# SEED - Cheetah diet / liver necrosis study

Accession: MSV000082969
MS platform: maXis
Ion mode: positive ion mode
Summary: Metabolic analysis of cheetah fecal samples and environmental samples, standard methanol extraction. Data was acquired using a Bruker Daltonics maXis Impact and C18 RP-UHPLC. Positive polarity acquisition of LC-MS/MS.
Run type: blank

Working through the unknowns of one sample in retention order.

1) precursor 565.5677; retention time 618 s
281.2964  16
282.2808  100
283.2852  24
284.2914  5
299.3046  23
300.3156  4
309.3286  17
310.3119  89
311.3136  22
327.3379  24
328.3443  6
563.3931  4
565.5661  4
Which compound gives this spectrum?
Likely N-[2-(hexadecanoylamino)ethyl]octadecanamide, CCCCCCCCCCCCCCCCCC(=O)NCCNC(=O)CCCCCCCCCCCCCCC or a close isomer (C36H72N2O2, [M+H]+). (p = 0.73).
Possible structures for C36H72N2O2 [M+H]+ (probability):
  N-[2-(hexadecanoylamino)ethyl]octadecanamide, CCCCCCCCCCCCCCCCCC(=O)NCCNC(=O)CCCCCCCCCCCCCCC, p=0.73
  not listed, p=0.27

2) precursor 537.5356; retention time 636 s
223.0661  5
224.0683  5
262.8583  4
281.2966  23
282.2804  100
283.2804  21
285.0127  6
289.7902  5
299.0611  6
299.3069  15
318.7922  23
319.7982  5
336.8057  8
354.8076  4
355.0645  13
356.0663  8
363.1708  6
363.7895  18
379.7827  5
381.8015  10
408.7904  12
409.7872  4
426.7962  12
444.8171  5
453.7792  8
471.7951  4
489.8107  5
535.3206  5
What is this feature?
Tentatively N-[2-(hexadecanoylamino)ethyl]hexadecanamide, CCCCCCCCCCCCCCCC(=O)NCCNC(=O)CCCCCCCCCCCCCCC or a related isomer (C34H68N2O2, [M+H]+). (p = 0.63).
Possible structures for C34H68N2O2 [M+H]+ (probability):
  N-[2-(hexadecanoylamino)ethyl]hexadecanamide, CCCCCCCCCCCCCCCC(=O)NCCNC(=O)CCCCCCCCCCCCCCC, p=0.63
  not listed, p=0.37

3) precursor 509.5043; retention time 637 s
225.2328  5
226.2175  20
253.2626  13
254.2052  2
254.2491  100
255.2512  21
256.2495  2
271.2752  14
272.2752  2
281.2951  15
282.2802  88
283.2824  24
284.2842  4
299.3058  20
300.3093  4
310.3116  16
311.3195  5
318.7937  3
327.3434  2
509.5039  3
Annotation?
Tentatively N-[2-(tetradecanoylamino)ethyl]hexadecanamide, CCCCCCCCCCCCCCCC(=O)NCCNC(=O)CCCCCCCCCCCCC or a related isomer (C32H64N2O2, [M+H]+). (p = 0.50).
Possible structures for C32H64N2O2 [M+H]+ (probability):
  N-[2-(tetradecanoylamino)ethyl]hexadecanamide, CCCCCCCCCCCCCCCC(=O)NCCNC(=O)CCCCCCCCCCCCC, p=0.50
  not listed, p=0.50

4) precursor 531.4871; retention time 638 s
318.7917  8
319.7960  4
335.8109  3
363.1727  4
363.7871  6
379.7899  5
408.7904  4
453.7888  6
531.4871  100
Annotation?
Ion formula C32H64N2NaO2+; adduct and structure open. Another ion of the same compound would help confirm this.

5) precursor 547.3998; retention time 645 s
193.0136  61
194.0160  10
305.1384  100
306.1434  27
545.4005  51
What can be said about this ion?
C33H55O6+; most likely C33H54O6 as [M+H]+. No structure assigned. Class: Benzene and substituted derivatives. (p = 0.99).
Possible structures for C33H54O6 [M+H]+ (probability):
  Tris(2-ethylhexyl)trimellitate, CCCCC(CC)COC(=O)c1ccc(C(=O)OCC(CC)CCCC)c(C(=O)OCC(CC)CCCC)c1, p=0.27
  trioctyl benzene-1,2,4-tricarboxylate, CCCCCCCCOC(=O)c1ccc(C(=O)OCCCCCCCC)c(C(=O)OCCCCCCCC)c1, p=0.19
  tris(6-methylheptyl) benzene-1,2,4-tricarboxylate, CC(C)CCCCCOC(=O)c1ccc(C(=O)OCCCCCC(C)C)c(C(=O)OCCCCCC(C)C)c1, p=0.05
  trioctan-2-yl benzene-1,2,4-tricarboxylate, CCCCCCC(C)OC(=O)c1ccc(C(=O)OC(C)CCCCCC)c(C(=O)OC(C)CCCCCC)c1, p=0.04
  not listed, p=0.45

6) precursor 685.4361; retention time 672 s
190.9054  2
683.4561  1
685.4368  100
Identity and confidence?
Reads as siloxane background ion. A better scan would help confirm this. (p = 0.93)

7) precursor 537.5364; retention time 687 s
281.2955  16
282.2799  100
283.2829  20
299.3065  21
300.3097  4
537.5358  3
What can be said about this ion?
Tentatively N-[2-(hexadecanoylamino)ethyl]hexadecanamide, CCCCCCCCCCCCCCCC(=O)NCCNC(=O)CCCCCCCCCCCCCCC or a related isomer (C34H68N2O2, [M+H]+). (p = 0.68).
Possible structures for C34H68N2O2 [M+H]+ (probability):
  N-[2-(hexadecanoylamino)ethyl]hexadecanamide, CCCCCCCCCCCCCCCC(=O)NCCNC(=O)CCCCCCCCCCCCCCC, p=0.68
  not listed, p=0.32

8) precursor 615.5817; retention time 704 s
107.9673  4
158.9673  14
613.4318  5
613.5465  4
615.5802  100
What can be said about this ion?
Ion formula C38H76N2NaO2+; adduct and structure open. Another ion of the same compound would help confirm this.

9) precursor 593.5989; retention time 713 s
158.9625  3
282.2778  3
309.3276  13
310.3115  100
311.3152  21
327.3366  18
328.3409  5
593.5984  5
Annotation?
Likely CCCCCCCCCCCCCCCCCC(=O)NCCNC(=O)CCCCCCCCCCCCCCCCC or a close isomer (C38H76N2O2, [M+H]+). (p = 0.75).
Possible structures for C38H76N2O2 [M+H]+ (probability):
  CCCCCCCCCCCCCCCCCC(=O)NCCNC(=O)CCCCCCCCCCCCCCCCC, p=0.75
  not listed, p=0.25

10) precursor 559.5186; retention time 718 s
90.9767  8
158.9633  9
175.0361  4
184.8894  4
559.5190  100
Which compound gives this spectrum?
Reads as inorganic or metal-containing ion. (p = 0.65)

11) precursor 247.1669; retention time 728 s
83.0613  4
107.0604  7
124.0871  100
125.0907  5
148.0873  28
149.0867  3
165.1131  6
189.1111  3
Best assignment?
Best ion formula, uncertain: C12H19N6+. (p = 0.74)

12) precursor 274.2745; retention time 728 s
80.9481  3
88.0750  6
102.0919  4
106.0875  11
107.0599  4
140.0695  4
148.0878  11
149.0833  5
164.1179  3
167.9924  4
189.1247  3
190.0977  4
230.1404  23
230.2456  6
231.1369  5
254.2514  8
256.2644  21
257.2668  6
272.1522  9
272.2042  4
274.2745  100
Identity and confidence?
Mass differences fit H2O to 256.2644. Ion formula C16H36NO2+; adduct and structure open. A better scan would help confirm this.

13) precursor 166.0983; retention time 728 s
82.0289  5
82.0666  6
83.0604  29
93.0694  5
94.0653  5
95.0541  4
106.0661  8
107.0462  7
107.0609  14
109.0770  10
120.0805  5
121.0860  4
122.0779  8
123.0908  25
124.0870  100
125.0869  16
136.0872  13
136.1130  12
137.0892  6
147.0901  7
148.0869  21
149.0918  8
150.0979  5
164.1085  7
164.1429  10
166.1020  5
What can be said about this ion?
Mass differences fit H2O to 148.0869, CH2O to 136.0872, C2H2O to 124.0870. C8H12N3O+; most likely C8H11N3O as [M+H]+. No structure assigned. A better scan would help confirm this. (p = 0.76)

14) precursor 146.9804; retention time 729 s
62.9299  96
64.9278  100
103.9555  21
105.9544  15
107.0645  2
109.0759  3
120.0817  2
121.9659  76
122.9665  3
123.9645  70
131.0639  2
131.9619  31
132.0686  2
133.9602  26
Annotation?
Reads as inorganic or metal-containing ion. (p = 0.80)

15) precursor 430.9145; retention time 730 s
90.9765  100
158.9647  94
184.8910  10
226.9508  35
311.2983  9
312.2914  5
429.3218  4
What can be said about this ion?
Reads as salt cluster ion (C6H6O12Na7+). (p = 0.84)

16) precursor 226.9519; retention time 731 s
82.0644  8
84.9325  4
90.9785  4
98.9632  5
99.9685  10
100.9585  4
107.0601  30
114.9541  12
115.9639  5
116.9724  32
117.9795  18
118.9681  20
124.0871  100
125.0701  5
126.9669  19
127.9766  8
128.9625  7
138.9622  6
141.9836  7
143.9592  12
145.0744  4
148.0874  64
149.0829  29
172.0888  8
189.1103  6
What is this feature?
Reads as inorganic or metal-containing ion. A better scan would help confirm this. (p = 0.78)

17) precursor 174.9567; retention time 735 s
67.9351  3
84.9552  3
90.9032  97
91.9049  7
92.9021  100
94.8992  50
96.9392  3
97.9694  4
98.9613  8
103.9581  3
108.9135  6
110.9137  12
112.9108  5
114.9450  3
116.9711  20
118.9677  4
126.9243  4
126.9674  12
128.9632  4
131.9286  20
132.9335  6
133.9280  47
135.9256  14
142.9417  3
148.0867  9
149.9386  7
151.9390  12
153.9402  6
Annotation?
Reads as inorganic or metal-containing ion. (p = 0.80)

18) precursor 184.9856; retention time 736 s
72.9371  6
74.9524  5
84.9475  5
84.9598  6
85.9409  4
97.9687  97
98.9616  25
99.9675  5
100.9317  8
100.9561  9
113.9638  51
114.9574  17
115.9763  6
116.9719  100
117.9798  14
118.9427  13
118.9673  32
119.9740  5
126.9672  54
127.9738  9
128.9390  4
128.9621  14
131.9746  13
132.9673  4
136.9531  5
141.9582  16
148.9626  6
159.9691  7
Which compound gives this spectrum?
Reads as inorganic or metal-containing ion. (p = 0.80)

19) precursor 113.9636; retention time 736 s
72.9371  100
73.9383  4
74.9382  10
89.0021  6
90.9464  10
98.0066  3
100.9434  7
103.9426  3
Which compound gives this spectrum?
Reads as inorganic or metal-containing ion. (p = 0.80)
